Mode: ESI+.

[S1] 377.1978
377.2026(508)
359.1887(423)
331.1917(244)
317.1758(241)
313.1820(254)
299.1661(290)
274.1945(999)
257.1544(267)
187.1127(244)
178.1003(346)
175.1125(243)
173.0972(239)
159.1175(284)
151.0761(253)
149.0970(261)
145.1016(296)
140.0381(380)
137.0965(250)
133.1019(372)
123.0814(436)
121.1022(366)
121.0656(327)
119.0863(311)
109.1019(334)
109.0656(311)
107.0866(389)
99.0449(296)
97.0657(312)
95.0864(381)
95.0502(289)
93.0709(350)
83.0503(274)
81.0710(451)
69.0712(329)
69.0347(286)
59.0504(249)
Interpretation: Losses from the precursor: H2O to 359.1887, CH2O2 to 331.1917, C2H4O2 to 317.1758, CH2O2 + H2O to 313.1820. Ranked ion formulas (unconfirmed): C21H29O6+ (score 0.86, explains 95%). If right, neutral C21H28O6, [M+H]+. Assuming C21H29O6+: fragments: 359.1887 C21H27O5+, 331.1917 C20H27O4+, 317.1758 C19H25O4+, 313.1820 C20H25O3+, 299.1661 C19H23O3+, 257.1544 C17H21O2+, 187.1127 C13H15O+, 175.1125 C12H15O+, 173.0972 C12H13O+, 159.1175 C12H15+, 151.0761 C9H11O2+, 149.0970 C10H13O+, 145.1016 C11H13+, 137.0965 C9H13O+, 121.0656 C8H9O+, 119.0863 C9H11+, 109.1019 C8H13+, 109.0656 C7H9O+, 107.0866 C8H11+, 99.0449 C5H7O2+, 97.0657 C6H9O+, 95.0864 C7H11+, 95.0502 C6H7O+, 93.0709 C7H9+, 83.0503 C5H7O+, 81.0710 C6H9+, 69.0712 C5H9+, 69.0347 C4H5O+, 59.0504 C3H7O+. Eluted at 8.3 min.

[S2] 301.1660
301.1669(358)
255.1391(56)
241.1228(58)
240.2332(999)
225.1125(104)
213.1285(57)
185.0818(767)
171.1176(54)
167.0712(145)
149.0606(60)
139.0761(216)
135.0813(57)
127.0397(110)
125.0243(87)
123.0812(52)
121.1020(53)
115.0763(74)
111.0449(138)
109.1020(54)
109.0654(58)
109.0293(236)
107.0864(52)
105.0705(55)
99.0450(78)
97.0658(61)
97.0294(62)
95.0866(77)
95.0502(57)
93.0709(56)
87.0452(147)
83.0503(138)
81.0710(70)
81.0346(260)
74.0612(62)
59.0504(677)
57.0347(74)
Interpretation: Best ion formula, uncertain: C15H25O6+. Eluted at 8.3 min.
Fragment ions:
  57.0347 C3H5O+
  59.0504 C3H7O+
  81.0346 C5H5O+
  81.0710 C6H9+
  83.0503 C5H7O+
  87.0452 C4H7O2+
  93.0709 C7H9+
  95.0502 C6H7O+
  95.0866 C7H11+
  97.0294 C5H5O2+
  97.0658 C6H9O+
  99.0450 C5H7O2+
  105.0705 C8H9+ (loss of C7H16O6)
  107.0864 C8H11+ (loss of C7H14O6)
  109.0293 C6H5O2+ (loss of C9H20O4)
  109.0654 C7H9O+ (loss of C8H16O5)
  109.1020 C8H13+ (loss of C7H12O6)
  111.0449 C6H7O2+ (loss of C9H18O4)
  115.0763 C6H11O2+ (loss of C9H14O4)
  125.0243 C6H5O3+ (loss of C9H20O3)
  127.0397 C6H7O3+ (loss of C9H18O3)
  139.0761 C8H11O2+ (loss of C7H14O4)
  149.0606 C9H9O2+ (loss of C6H16O4)
  167.0712 C9H11O3+ (loss of C6H14O3)
  171.1176 C13H15+ (loss of C2H10O6)
  185.0818 C9H13O4+ (loss of C6H12O2)
  225.1125 C12H17O4+ (loss of C3H8O2)
  301.1669 precursor

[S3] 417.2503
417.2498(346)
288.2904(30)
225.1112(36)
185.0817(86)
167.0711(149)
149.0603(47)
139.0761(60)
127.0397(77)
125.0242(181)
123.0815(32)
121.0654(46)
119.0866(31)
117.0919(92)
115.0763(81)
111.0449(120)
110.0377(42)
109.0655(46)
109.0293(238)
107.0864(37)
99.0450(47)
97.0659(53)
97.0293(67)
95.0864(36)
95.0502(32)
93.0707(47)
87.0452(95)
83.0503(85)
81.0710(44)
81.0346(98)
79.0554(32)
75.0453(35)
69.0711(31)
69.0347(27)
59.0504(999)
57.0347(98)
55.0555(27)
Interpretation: Best ion formula, uncertain: C21H37O8+. Eluted at 8.6 min.
Fragment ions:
  57.0347 C3H5O+
  59.0504 C3H7O+
  81.0346 C5H5O+
  81.0710 C6H9+
  83.0503 C5H7O+
  87.0452 C4H7O2+
  93.0707 C7H9+
  97.0293 C5H5O2+
  97.0659 C6H9O+
  99.0450 C5H7O2+
  109.0293 C6H5O2+
  109.0655 C7H9O+
  111.0449 C6H7O2+
  115.0763 C6H11O2+
  117.0919 C6H13O2+
  121.0654 C8H9O+
  125.0242 C6H5O3+
  127.0397 C6H7O3+
  139.0761 C8H11O2+
  149.0603 C9H9O2+
  167.0711 C9H11O3+
  185.0817 C9H13O4+
  417.2498 precursor

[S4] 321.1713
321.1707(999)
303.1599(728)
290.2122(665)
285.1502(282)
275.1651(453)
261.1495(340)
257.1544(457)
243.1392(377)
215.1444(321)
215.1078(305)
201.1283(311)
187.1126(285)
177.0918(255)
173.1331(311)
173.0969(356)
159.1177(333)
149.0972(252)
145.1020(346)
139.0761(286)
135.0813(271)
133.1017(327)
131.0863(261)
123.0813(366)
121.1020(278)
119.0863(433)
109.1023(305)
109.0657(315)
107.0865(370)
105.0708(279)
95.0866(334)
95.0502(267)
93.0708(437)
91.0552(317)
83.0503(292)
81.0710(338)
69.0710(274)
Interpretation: Ion C18H25O5+, likely [M+H]+ of C18H24O5; structure open. Eluted at 8.3 min.
Fragment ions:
  69.0710 C5H9+
  81.0710 C6H9+
  83.0503 C5H7O+
  91.0552 C7H7+
  93.0708 C7H9+
  95.0502 C6H7O+
  95.0866 C7H11+
  105.0708 C8H9+
  107.0865 C8H11+
  109.0657 C7H9O+
  109.1023 C8H13+
  119.0863 C9H11+
  131.0863 C10H11+ (loss of C8H14O5)
  139.0761 C8H11O2+ (loss of C10H14O3)
  145.1020 C11H13+ (loss of C7H12O5)
  149.0972 C10H13O+ (loss of C8H12O4)
  159.1177 C12H15+ (loss of C6H10O5)
  173.0969 C12H13O+ (loss of C6H12O4)
  173.1331 C13H17+ (loss of C5H8O5)
  177.0918 C11H13O2+ (loss of C7H12O3)
  187.1126 C13H15O+ (loss of C5H10O4)
  201.1283 C14H17O+ (loss of C4H8O4)
  215.1078 C14H15O2+ (loss of C4H10O3)
  215.1444 C15H19O+ (loss of C3H6O4)
  243.1392 C16H19O2+ (loss of C2H6O3)
  257.1544 C17H21O2+ (loss of CH2O2 + H2O)
  261.1495 C16H21O3+ (loss of C2H4O2)
  275.1651 C17H23O3+ (loss of CH2O2)
  285.1502 C18H21O3+ (loss of 2 H2O)
  303.1599 C18H23O4+ (loss of H2O)
  321.1707 precursor

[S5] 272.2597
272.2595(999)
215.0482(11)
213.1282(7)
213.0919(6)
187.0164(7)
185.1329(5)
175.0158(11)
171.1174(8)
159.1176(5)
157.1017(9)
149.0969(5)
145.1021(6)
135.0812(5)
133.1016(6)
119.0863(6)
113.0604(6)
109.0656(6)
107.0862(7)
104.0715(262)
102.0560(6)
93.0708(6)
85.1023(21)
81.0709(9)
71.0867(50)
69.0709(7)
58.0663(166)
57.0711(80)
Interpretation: Ion C16H34NO2+, likely [M+H]+ of C16H33NO2; structure open. Class: Carboxylic acids and derivatives. Eluted at 8.3 min.
Fragment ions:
  57.0711 C4H9+
  58.0663 C3H8N+
  71.0867 C5H11+
  85.1023 C6H13+ (loss of C10H21NO2)
  104.0715 C4H10NO2+ (loss of C12H24)
  272.2595 precursor
Possible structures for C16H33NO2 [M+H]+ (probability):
  48% 2-(Dodecyldimethylammonio)acetate, CCCCCCCCCCCC[N+](C)(C)CC(=O)[O-]
  52% something else

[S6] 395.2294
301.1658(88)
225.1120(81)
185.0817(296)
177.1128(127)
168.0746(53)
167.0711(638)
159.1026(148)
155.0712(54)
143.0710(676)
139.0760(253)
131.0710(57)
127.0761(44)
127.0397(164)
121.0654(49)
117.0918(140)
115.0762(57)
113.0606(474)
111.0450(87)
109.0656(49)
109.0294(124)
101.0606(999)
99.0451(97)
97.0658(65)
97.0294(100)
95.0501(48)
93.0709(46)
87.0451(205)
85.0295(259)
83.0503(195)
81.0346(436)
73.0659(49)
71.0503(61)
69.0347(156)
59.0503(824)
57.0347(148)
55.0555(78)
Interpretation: Best ion formula, uncertain: C18H35O9+. Eluted at 8.5 min.
Fragment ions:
  55.0555 C4H7+
  57.0347 C3H5O+
  59.0503 C3H7O+
  69.0347 C4H5O+
  71.0503 C4H7O+
  73.0659 C4H9O+
  81.0346 C5H5O+
  83.0503 C5H7O+
  85.0295 C4H5O2+
  87.0451 C4H7O2+
  93.0709 C7H9+
  95.0501 C6H7O+
  97.0294 C5H5O2+
  97.0658 C6H9O+
  99.0451 C5H7O2+
  101.0606 C5H9O2+
  109.0294 C6H5O2+
  109.0656 C7H9O+
  111.0450 C6H7O2+
  113.0606 C6H9O2+
  115.0762 C6H11O2+
  117.0918 C6H13O2+
  121.0654 C8H9O+
  127.0397 C6H7O3+
  127.0761 C7H11O2+
  131.0710 C6H11O3+
  139.0760 C8H11O2+
  143.0710 C7H11O3+
  155.0712 C8H11O3+
  159.1026 C8H15O3+
  167.0711 C9H11O3+
  177.1128 C8H17O4+
  185.0817 C9H13O4+
  301.1658 C15H25O6+ (loss of C3H10O3)

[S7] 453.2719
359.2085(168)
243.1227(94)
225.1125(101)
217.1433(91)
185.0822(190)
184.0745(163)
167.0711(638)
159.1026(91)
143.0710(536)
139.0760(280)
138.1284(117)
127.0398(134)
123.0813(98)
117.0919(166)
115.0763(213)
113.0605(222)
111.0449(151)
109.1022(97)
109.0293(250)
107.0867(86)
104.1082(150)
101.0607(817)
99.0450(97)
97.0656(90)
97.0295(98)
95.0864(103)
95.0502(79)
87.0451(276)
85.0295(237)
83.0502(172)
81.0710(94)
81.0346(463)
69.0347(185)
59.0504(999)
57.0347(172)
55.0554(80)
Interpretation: Ion C21H41O10+, likely [M+H]+ of C21H40O10; structure open. Eluted at 8.4 min.
Fragment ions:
  55.0554 C4H7+
  57.0347 C3H5O+
  59.0504 C3H7O+
  69.0347 C4H5O+
  81.0346 C5H5O+
  81.0710 C6H9+
  83.0502 C5H7O+
  85.0295 C4H5O2+
  87.0451 C4H7O2+
  95.0502 C6H7O+
  95.0864 C7H11+
  97.0295 C5H5O2+
  97.0656 C6H9O+
  99.0450 C5H7O2+
  101.0607 C5H9O2+
  107.0867 C8H11+
  109.0293 C6H5O2+
  109.1022 C8H13+
  111.0449 C6H7O2+
  113.0605 C6H9O2+
  115.0763 C6H11O2+
  117.0919 C6H13O2+
  127.0398 C6H7O3+
  139.0760 C8H11O2+
  143.0710 C7H11O3+
  159.1026 C8H15O3+
  167.0711 C9H11O3+
  184.0745 C9H12O4+•
  185.0822 C9H13O4+
  225.1125 C12H17O4+
  243.1227 C12H19O5+
  359.2085 C18H31O7+ (loss of C3H10O3)

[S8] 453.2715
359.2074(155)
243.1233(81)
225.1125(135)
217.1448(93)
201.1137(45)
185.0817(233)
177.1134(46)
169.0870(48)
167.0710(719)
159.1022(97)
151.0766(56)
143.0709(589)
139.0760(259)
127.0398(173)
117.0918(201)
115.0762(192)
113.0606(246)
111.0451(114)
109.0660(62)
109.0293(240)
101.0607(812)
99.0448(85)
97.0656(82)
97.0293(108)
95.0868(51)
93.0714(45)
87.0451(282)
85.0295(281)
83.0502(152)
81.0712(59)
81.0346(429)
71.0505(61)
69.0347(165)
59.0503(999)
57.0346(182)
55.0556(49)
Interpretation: Ion C21H41O10+, likely [M+H]+ of C21H40O10; structure open. Eluted at 8.5 min.
Fragment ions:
  57.0346 C3H5O+
  59.0503 C3H7O+
  69.0347 C4H5O+
  71.0505 C4H7O+
  81.0346 C5H5O+
  81.0712 C6H9+
  83.0502 C5H7O+
  85.0295 C4H5O2+
  87.0451 C4H7O2+
  93.0714 C7H9+
  95.0868 C7H11+
  97.0293 C5H5O2+
  97.0656 C6H9O+
  99.0448 C5H7O2+
  101.0607 C5H9O2+
  109.0293 C6H5O2+
  109.0660 C7H9O+
  111.0451 C6H7O2+
  113.0606 C6H9O2+
  115.0762 C6H11O2+
  117.0918 C6H13O2+
  127.0398 C6H7O3+
  139.0760 C8H11O2+
  143.0709 C7H11O3+
  151.0766 C9H11O2+
  159.1022 C8H15O3+
  167.0710 C9H11O3+
  169.0870 C9H13O3+
  177.1134 C8H17O4+
  185.0817 C9H13O4+
  201.1137 C10H17O4+
  217.1448 C11H21O4+
  225.1125 C12H17O4+
  243.1233 C12H19O5+
  359.2074 C18H31O7+ (loss of C3H10O3)

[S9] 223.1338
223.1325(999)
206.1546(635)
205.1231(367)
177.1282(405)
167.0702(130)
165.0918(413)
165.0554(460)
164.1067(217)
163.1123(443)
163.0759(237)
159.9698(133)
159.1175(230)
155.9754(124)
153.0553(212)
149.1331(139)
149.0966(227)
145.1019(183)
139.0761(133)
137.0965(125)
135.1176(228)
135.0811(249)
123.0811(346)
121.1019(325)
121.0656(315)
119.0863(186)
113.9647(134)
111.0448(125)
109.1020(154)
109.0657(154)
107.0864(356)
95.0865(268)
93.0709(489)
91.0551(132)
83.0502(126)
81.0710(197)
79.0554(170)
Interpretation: Losses from the precursor: H2O to 205.1231, CH2O2 to 177.1282, C2H4O2 to 163.1123, CH2O2 + H2O to 159.1175. Fragments with one fitting formula: 159.1175 C12H15+, 149.1331 C11H17+, 145.1019 C11H13+, 135.1176 C10H15+, 119.0863 C9H11+, 109.1020 C8H13+, 109.0657 C7H9O+, 107.0864 C8H11+, 95.0865 C7H11+, 93.0709 C7H9+, 91.0551 C7H7+, 83.0502 C5H7O+, 81.0710 C6H9+, 79.0554 C6H7+. Eluted at 8.6 min.

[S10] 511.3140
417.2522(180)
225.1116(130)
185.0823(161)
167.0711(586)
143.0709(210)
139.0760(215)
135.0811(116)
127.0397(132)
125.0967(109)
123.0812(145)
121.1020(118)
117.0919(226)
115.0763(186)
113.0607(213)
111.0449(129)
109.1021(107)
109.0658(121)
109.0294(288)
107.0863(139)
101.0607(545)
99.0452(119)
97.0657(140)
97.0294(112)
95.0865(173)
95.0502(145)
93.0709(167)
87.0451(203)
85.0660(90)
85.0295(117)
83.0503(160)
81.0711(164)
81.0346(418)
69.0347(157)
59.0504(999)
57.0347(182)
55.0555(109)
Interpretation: Best ion formula, uncertain: C24H47O11+. Eluted at 8.3 min.
Fragment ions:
  55.0555 C4H7+
  57.0347 C3H5O+
  59.0504 C3H7O+
  69.0347 C4H5O+
  81.0346 C5H5O+
  81.0711 C6H9+
  83.0503 C5H7O+
  85.0295 C4H5O2+
  85.0660 C5H9O+
  87.0451 C4H7O2+
  93.0709 C7H9+
  95.0502 C6H7O+
  95.0865 C7H11+
  97.0294 C5H5O2+
  97.0657 C6H9O+
  99.0452 C5H7O2+
  101.0607 C5H9O2+
  107.0863 C8H11+
  109.0294 C6H5O2+
  109.0658 C7H9O+
  109.1021 C8H13+
  111.0449 C6H7O2+
  113.0607 C6H9O2+
  115.0763 C6H11O2+
  117.0919 C6H13O2+
  125.0967 C8H13O+
  127.0397 C6H7O3+
  139.0760 C8H11O2+
  143.0709 C7H11O3+
  167.0711 C9H11O3+
  185.0823 C9H13O4+
  417.2522 C21H37O8+ (loss of C3H10O3)

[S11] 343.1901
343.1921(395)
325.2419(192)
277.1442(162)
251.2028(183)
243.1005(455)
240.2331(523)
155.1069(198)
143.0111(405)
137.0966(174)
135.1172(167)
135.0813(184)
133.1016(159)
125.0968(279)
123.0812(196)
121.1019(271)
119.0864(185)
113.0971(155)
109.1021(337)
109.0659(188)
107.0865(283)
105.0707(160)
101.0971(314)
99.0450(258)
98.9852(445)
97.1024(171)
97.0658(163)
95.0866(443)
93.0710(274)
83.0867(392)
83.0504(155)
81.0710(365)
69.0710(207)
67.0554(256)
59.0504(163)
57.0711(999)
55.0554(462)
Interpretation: Best ion formula, uncertain: C14H32O7P+. Eluted at 8.3 min.
Fragment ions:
  55.0554 C4H7+
  57.0711 C4H9+
  59.0504 C3H7O+
  67.0554 C5H7+
  69.0710 C5H9+
  81.0710 C6H9+
  83.0504 C5H7O+
  83.0867 C6H11+
  93.0710 C7H9+
  95.0866 C7H11+
  97.0658 C6H9O+
  97.1024 C7H13+
  98.9852 H4O4P+
  99.0450 C5H7O2+
  101.0971 C6H13O+
  105.0707 C8H9+
  107.0865 C8H11+
  109.0659 C7H9O+
  109.1021 C8H13+
  113.0971 C7H13O+
  119.0864 C9H11+
  125.0968 C8H13O+
  135.1172 C10H15+
  137.0966 C9H13O+
  143.0111 C2H8O5P+
  155.1069 C9H15O2+ (loss of C5H17O5P)
  243.1005 C8H20O6P+ (loss of C6H12O)
  343.1921 precursor
Possible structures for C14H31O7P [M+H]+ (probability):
  27% bis(2-butoxyethyl) 2-hydroxyethyl phosphate, CCCCOCCOP(=O)(OCCO)OCCOCCCC
  73% something else

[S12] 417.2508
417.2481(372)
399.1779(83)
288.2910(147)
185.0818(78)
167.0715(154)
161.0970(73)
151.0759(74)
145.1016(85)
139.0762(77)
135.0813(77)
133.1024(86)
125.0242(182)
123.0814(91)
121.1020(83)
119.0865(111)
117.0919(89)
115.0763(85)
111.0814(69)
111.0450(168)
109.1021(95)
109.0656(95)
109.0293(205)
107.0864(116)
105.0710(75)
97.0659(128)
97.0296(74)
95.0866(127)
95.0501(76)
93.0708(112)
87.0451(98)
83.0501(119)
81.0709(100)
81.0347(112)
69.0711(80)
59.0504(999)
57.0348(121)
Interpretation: Best ion formula, uncertain: C21H37O8+. Eluted at 8.4 min.
Fragment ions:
  57.0348 C3H5O+
  59.0504 C3H7O+
  69.0711 C5H9+
  81.0347 C5H5O+
  81.0709 C6H9+
  83.0501 C5H7O+
  87.0451 C4H7O2+
  93.0708 C7H9+
  95.0501 C6H7O+
  95.0866 C7H11+
  97.0296 C5H5O2+
  97.0659 C6H9O+
  105.0710 C8H9+
  107.0864 C8H11+
  109.0293 C6H5O2+
  109.0656 C7H9O+
  109.1021 C8H13+
  111.0450 C6H7O2+
  111.0814 C7H11O+
  115.0763 C6H11O2+
  117.0919 C6H13O2+
  119.0865 C9H11+
  125.0242 C6H5O3+
  139.0762 C8H11O2+
  145.1016 C11H13+
  151.0759 C9H11O2+
  161.0970 C11H13O+
  167.0715 C9H11O3+
  185.0818 C9H13O4+
  417.2481 precursor

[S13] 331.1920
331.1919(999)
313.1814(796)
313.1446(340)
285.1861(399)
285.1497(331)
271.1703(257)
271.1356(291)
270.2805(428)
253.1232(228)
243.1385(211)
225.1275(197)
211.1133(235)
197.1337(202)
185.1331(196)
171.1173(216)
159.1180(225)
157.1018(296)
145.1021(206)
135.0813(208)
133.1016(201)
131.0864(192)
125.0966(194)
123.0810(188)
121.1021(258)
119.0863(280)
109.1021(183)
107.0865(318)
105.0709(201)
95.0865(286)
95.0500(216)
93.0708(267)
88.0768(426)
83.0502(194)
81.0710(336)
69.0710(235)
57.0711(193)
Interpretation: Ion C20H27O4+, likely [M+H]+ of C20H26O4; structure open. Eluted at 8.3 min.
Fragment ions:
  57.0711 C4H9+
  69.0710 C5H9+
  81.0710 C6H9+
  83.0502 C5H7O+
  93.0708 C7H9+
  95.0500 C6H7O+
  95.0865 C7H11+
  105.0709 C8H9+
  107.0865 C8H11+
  109.1021 C8H13+
  119.0863 C9H11+
  125.0966 C8H13O+
  131.0864 C10H11+
  145.1021 C11H13+ (loss of C9H14O4)
  157.1018 C12H13+ (loss of C8H14O4)
  159.1180 C12H15+ (loss of C8H12O4)
  171.1173 C13H15+ (loss of C7H12O4)
  185.1331 C14H17+ (loss of C6H10O4)
  197.1337 C15H17+ (loss of C5H10O4)
  211.1133 C15H15O+ (loss of C5H12O3)
  225.1275 C16H17O+ (loss of C4H10O3)
  243.1385 C16H19O2+ (loss of C4H8O2)
  253.1232 C17H17O2+ (loss of C3H10O2)
  271.1356 C17H19O3+ (loss of C3H8O)
  271.1703 C18H23O2+ (loss of C2H4O2)
  285.1497 C18H21O3+ (loss of C2H6O)
  285.1861 C19H25O2+ (loss of CH2O2)
  313.1814 C20H25O3+ (loss of H2O)
  331.1919 precursor

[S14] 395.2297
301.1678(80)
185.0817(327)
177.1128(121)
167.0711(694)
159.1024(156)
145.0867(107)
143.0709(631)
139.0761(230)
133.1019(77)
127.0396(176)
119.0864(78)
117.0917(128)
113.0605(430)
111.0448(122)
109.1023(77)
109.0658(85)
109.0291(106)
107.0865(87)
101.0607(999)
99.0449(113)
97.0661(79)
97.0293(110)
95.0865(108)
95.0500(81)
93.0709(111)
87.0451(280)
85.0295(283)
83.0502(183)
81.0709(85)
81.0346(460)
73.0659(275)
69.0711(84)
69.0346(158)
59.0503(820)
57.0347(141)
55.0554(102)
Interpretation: Best ion formula, uncertain: C18H35O9+. Eluted at 8.4 min.
Fragment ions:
  55.0554 C4H7+
  57.0347 C3H5O+
  59.0503 C3H7O+
  69.0346 C4H5O+
  69.0711 C5H9+
  73.0659 C4H9O+
  81.0346 C5H5O+
  81.0709 C6H9+
  83.0502 C5H7O+
  85.0295 C4H5O2+
  87.0451 C4H7O2+
  93.0709 C7H9+
  95.0500 C6H7O+
  95.0865 C7H11+
  97.0293 C5H5O2+
  97.0661 C6H9O+
  99.0449 C5H7O2+
  101.0607 C5H9O2+
  107.0865 C8H11+
  109.0291 C6H5O2+
  109.0658 C7H9O+
  109.1023 C8H13+
  111.0448 C6H7O2+
  113.0605 C6H9O2+
  117.0917 C6H13O2+
  119.0864 C9H11+
  127.0396 C6H7O3+
  139.0761 C8H11O2+
  143.0709 C7H11O3+
  145.0867 C7H13O3+
  159.1024 C8H15O3+
  167.0711 C9H11O3+
  177.1128 C8H17O4+
  185.0817 C9H13O4+
  301.1678 C15H25O6+ (loss of C3H10O3)

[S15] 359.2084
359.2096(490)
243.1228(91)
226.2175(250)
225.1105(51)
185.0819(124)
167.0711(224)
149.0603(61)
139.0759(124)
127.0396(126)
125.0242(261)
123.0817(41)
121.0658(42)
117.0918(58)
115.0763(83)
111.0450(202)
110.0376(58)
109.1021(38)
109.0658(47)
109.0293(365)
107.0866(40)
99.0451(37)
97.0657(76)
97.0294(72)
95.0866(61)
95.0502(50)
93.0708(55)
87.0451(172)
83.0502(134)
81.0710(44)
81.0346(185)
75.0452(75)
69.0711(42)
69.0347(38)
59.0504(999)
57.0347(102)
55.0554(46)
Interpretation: Ion C18H31O7+, likely [M+H]+ of C18H30O7; structure open. Eluted at 8.4 min.
Fragment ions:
  55.0554 C4H7+
  57.0347 C3H5O+
  59.0504 C3H7O+
  69.0711 C5H9+
  75.0452 C3H7O2+
  81.0346 C5H5O+
  81.0710 C6H9+
  83.0502 C5H7O+
  87.0451 C4H7O2+
  93.0708 C7H9+
  95.0502 C6H7O+
  95.0866 C7H11+
  97.0294 C5H5O2+
  97.0657 C6H9O+
  107.0866 C8H11+
  109.0293 C6H5O2+
  109.0658 C7H9O+
  111.0450 C6H7O2+
  115.0763 C6H11O2+
  117.0918 C6H13O2+
  121.0658 C8H9O+
  125.0242 C6H5O3+
  127.0396 C6H7O3+
  139.0759 C8H11O2+
  149.0603 C9H9O2+
  167.0711 C9H11O3+ (loss of C9H20O4)
  185.0819 C9H13O4+ (loss of C9H18O3)
  243.1228 C12H19O5+ (loss of C6H12O2)
  359.2096 precursor

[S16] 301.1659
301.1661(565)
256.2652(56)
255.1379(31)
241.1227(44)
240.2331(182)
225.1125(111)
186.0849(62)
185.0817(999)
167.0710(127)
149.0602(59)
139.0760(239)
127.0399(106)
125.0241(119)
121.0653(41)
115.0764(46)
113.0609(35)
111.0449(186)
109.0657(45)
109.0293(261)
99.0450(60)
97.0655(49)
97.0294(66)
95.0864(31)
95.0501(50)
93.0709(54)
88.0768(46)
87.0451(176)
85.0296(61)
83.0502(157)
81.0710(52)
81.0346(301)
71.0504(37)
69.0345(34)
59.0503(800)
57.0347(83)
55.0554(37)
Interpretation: Ion C15H25O6+, likely [M+H]+ of C15H24O6; structure open. Eluted at 8.5 min.
Fragment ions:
  57.0347 C3H5O+
  59.0503 C3H7O+
  81.0346 C5H5O+
  81.0710 C6H9+
  83.0502 C5H7O+
  85.0296 C4H5O2+
  87.0451 C4H7O2+
  93.0709 C7H9+
  95.0501 C6H7O+
  97.0294 C5H5O2+
  97.0655 C6H9O+
  99.0450 C5H7O2+
  109.0293 C6H5O2+ (loss of C9H20O4)
  109.0657 C7H9O+ (loss of C8H16O5)
  111.0449 C6H7O2+ (loss of C9H18O4)
  115.0764 C6H11O2+ (loss of C9H14O4)
  121.0653 C8H9O+ (loss of C7H16O5)
  125.0241 C6H5O3+ (loss of C9H20O3)
  127.0399 C6H7O3+ (loss of C9H18O3)
  139.0760 C8H11O2+ (loss of C7H14O4)
  149.0602 C9H9O2+ (loss of C6H16O4)
  167.0710 C9H11O3+ (loss of C6H14O3)
  185.0817 C9H13O4+ (loss of C6H12O2)
  225.1125 C12H17O4+ (loss of C3H8O2)
  301.1661 precursor
Possible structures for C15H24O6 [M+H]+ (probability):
  14% CC1(C)OC2C3OC(C)(C)OC3C3OC(C)(C)OC3C2O1
  4% C=CCOCC1OC2OC(C)(C)OC2C2OC(C)(C)OC12
  82% something else

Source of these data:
Source given for the study: environmental samples
Preparation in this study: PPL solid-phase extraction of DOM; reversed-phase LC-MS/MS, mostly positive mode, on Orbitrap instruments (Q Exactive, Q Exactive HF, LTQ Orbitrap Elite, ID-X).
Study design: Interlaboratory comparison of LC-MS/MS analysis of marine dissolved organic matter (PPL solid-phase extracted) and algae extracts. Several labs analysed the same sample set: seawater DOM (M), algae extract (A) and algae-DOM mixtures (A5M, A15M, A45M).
Material: algae extract 45% in marine DOM
Extract: PPL solid-phase extraction
Method: laboratory 12
Study: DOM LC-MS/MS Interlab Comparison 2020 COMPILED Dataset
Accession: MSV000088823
